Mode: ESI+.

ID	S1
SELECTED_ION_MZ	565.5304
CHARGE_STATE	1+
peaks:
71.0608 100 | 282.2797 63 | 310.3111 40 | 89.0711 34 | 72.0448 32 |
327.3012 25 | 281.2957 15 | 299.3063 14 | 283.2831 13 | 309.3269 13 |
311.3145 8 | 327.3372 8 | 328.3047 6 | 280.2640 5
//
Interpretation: Candidate ion formulas, none certain: C35H69N2O3+ (score 0.40, explains 84%). Elutes at 6.2 min.

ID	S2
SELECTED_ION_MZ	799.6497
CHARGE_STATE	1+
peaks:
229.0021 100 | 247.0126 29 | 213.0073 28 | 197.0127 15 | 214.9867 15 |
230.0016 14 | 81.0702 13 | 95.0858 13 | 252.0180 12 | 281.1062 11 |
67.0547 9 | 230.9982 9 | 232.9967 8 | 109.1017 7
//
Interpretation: No annotation. Elutes at 6.2 min.

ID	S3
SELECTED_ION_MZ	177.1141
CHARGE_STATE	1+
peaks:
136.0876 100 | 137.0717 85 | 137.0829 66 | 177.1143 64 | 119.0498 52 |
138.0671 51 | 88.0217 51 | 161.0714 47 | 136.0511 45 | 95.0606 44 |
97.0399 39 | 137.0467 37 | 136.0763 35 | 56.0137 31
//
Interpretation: Best ion formula, uncertain: C9H13N4+. Another ion of the same compound would help confirm this. Elutes at 6.3 min.

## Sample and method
Instrument: Q-Exactive
Run type: blank
Study: ApoEKO IHC mousegut
Repository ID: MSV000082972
